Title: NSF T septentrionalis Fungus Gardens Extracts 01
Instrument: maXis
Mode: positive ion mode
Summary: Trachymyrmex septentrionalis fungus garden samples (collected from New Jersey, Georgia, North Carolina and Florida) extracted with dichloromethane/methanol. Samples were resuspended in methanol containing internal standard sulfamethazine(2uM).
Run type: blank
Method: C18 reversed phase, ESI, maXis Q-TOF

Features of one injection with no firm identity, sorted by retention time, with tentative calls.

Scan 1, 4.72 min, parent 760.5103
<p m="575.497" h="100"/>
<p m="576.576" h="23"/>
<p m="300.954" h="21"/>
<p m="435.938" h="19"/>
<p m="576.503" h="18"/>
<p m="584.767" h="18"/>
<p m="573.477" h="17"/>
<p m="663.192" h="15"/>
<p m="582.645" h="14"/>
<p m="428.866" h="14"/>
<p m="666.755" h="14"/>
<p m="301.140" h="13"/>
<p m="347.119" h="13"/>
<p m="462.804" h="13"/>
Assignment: The ion is C40H75NO10P+.

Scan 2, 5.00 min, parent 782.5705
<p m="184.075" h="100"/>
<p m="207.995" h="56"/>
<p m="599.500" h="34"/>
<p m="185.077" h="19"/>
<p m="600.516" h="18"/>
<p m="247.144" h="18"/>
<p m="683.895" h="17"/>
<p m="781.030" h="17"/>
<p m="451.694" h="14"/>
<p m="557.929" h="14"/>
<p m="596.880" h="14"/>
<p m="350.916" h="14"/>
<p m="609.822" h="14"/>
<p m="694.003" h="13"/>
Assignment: Likely the lipid PC 36:4 (C44H80NO8P, [M+H]+).

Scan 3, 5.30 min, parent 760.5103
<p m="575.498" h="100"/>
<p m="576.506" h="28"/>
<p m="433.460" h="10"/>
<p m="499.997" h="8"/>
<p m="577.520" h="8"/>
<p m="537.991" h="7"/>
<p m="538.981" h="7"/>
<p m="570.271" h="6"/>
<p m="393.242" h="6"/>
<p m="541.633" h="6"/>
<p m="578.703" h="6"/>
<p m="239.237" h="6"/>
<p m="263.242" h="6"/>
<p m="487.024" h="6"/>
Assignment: The ion is C40H75NO10P+.

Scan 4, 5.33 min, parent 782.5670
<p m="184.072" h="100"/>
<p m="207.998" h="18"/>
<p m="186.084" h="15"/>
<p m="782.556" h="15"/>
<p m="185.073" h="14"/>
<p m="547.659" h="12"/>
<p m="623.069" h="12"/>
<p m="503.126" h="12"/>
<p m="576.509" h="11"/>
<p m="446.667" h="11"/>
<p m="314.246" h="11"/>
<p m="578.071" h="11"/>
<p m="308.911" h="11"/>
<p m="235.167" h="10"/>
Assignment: Tentative composition C44H81NO8P+.

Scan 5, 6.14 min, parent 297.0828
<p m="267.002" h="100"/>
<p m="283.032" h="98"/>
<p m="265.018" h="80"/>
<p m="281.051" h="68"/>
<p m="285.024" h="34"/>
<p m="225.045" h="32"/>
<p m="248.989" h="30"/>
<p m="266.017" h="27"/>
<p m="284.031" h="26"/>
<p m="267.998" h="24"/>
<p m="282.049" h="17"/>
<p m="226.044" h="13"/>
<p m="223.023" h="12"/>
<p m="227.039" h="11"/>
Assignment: Reads as siloxane background ion. This scan alone may not settle the call. (p = 0.93)

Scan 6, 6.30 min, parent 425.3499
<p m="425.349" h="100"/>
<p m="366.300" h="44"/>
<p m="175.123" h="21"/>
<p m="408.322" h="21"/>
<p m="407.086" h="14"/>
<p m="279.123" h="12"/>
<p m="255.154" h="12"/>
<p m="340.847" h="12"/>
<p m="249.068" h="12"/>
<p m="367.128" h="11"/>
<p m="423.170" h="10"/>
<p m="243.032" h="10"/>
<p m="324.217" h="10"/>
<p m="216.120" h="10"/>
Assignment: The ion is C23H45N4O3+. This scan alone may not settle the call.

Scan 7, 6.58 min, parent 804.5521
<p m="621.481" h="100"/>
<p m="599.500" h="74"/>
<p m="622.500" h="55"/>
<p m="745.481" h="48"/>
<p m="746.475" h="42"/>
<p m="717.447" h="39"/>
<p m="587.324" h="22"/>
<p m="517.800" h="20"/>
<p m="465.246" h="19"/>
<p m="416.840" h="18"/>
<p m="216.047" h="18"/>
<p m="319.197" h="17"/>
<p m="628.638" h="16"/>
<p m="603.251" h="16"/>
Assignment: Tentative composition C44H80NNaO8P+. This scan alone may not settle the call.

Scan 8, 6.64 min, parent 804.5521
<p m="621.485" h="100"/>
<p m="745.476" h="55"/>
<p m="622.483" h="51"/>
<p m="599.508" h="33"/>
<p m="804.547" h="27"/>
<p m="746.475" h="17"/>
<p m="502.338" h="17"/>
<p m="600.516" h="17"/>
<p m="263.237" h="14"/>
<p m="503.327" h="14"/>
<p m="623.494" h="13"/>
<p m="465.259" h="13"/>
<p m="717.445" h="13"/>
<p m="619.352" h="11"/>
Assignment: Likely formula C44H80NO8P ([M+Na]+, ion C44H80NNaO8P+). Class: Glycerophospholipids. (p = 0.88).
Annotated peaks: 263.237 C18H31O+; 600.516 C42H66NO+; 717.445 C39H67NaO8P+; 745.476 C41H71NaO8P+; 746.475 C40H70NNaO8P+; 804.547 C44H80NNaO8P+ (precursor)

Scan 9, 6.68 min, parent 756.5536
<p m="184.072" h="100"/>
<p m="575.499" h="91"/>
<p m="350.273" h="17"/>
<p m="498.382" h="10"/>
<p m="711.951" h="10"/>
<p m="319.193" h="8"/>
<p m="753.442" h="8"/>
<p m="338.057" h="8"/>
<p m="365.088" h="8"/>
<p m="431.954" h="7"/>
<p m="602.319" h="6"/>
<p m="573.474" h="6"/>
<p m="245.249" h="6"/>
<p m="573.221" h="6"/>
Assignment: The ion is C42H79NO8P+.

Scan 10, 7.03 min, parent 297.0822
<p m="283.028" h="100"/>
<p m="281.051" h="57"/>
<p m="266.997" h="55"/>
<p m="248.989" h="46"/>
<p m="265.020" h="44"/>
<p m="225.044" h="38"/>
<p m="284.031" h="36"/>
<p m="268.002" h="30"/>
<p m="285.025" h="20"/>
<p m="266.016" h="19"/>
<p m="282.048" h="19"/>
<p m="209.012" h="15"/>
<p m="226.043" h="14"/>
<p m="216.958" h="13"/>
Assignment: Reads as siloxane background ion. This scan alone may not settle the call. (p = 0.93)

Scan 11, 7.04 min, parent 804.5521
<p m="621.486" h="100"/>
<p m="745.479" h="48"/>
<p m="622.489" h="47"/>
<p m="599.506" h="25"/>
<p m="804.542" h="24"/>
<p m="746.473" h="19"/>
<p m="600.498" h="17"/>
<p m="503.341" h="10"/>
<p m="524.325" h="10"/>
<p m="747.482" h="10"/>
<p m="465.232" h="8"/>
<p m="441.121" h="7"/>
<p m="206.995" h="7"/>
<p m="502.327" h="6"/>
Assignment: Tentatively the lipid PC 36:4 (C44H80NO8P, [M+Na]+). (p = 0.53).
Annotated peaks: 745.479 C41H71NaO8P+; 746.473 C40H70NNaO8P+; 804.542 C44H80NNaO8P+ (precursor)

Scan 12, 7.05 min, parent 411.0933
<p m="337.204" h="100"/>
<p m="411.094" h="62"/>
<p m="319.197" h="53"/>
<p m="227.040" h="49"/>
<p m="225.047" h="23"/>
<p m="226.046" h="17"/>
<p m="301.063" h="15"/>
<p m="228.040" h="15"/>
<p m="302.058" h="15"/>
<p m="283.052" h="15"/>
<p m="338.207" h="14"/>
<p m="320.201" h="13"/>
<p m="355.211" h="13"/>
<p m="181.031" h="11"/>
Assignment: Tentative composition C20H15F3N2NaO3+. Another ion of the same compound would help confirm this.

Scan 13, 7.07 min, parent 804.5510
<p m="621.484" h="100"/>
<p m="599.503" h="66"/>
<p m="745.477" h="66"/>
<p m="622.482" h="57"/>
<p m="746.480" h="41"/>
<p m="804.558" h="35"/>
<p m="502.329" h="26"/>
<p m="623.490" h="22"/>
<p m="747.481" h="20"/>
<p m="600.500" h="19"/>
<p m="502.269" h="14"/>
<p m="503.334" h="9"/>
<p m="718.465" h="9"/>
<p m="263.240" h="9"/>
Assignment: Tentatively the lipid PC 36:4 (C44H80NO8P, [M+Na]+). (p = 0.53).
Annotated peaks: 502.269 C26H42NNaO5P+; 502.329 C26H49NO6P+; 745.477 C41H71NaO8P+; 804.558 C44H80NNaO8P+ (precursor)

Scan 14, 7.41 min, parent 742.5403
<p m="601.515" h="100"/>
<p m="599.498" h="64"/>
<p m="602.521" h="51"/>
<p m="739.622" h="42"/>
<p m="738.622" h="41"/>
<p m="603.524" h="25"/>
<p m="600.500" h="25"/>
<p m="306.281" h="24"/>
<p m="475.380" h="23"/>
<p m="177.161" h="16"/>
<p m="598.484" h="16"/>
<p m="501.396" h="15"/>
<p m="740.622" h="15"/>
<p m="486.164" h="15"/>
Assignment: Tentative composition C41H77NO8P+.

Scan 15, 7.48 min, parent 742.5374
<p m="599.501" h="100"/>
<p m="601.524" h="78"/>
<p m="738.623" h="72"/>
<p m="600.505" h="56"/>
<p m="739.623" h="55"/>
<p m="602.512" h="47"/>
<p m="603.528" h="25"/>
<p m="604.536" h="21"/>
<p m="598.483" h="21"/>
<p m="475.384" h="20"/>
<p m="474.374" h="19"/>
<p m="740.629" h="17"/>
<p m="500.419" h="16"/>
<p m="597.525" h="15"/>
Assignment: The ion is C41H77NO8P+.
